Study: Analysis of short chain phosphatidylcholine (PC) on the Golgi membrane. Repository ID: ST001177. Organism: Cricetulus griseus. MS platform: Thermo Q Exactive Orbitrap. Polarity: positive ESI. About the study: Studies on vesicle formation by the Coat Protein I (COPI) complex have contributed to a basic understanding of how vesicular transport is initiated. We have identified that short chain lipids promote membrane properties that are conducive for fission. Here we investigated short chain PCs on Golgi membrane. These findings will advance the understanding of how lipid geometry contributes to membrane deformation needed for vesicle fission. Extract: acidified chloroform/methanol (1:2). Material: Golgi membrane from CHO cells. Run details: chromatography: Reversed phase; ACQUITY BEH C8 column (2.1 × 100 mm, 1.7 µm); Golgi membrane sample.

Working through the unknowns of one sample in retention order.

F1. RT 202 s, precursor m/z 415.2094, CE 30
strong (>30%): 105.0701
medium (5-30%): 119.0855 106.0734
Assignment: C24H31O6+; most likely C24H30O6 as [M+H]+. No structure assigned. The spectrum may be mixed.
Assigned peaks: 105.0701 = C8H9+; 119.0855 = C9H11+
Ranked candidates for C24H30O6 [M+H]+: Dimethyldibenzylidene sorbitol, Cc1ccc(C2OC3COC(c4ccc(C)c(C)c4)OC3C(C(O)CO)O2)cc1C, p=9%; Cc1ccc(C2OC3COC(c4ccc(C)cc4C)OC3C(C(O)CO)O2)c(C)c1, p=5%; Cc1ccc(C2OCC3OC(c4ccc(C(C)C)cc4)OC(C(O)CO)C3O2)cc1 (in silico), p=3%; not listed, p=83%

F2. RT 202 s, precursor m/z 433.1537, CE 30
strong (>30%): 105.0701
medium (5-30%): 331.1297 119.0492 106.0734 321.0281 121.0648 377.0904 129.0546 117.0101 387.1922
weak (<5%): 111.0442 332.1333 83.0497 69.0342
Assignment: By mass alone: 129.0546 C6H9O3+, 121.0648 C8H9O+, 105.0701 C8H9+. The spectrum may be mixed.

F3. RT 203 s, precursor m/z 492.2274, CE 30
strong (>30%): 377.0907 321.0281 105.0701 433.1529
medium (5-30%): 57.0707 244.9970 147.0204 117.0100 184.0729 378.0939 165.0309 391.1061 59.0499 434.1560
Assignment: By mass alone: 105.0701 C8H9+.

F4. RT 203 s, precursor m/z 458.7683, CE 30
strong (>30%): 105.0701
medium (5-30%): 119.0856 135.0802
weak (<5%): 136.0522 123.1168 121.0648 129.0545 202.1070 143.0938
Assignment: By mass alone: 119.0856 C9H11+, 105.0701 C8H9+.

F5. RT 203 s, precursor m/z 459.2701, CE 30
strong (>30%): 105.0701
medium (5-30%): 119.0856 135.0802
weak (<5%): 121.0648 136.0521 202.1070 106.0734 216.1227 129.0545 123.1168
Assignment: By mass alone: 119.0856 C9H11+, 105.0701 C8H9+. Tentative formulas, best first: C22H39N2O8+ 0.45. The spectrum may be mixed.

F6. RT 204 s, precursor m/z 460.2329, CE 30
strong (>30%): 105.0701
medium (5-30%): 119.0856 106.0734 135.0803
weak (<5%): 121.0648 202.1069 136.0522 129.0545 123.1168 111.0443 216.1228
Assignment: By mass alone: 135.0803 C9H11O+, 119.0856 C9H11+, 105.0701 C8H9+.

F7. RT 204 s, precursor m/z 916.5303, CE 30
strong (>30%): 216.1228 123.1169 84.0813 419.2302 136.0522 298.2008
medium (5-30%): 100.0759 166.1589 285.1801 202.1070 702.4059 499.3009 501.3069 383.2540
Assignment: By mass alone: 166.1589 C11H20N+, 100.0759 C5H10NO+, 84.0813 C5H10N+. Often a marker: 84.0813 (lysine or pipecolate immonium); isomers are possible.

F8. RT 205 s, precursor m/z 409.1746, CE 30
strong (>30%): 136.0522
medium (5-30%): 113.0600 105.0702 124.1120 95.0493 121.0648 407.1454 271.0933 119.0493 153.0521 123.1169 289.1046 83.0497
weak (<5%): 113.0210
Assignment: By mass alone: 124.1120 C8H14N+, 121.0648 C8H9O+, 113.0600 C6H9O2+, 105.0702 C8H9+, 95.0493 C6H7O+, 83.0497 C5H7O+. The spectrum may be mixed.
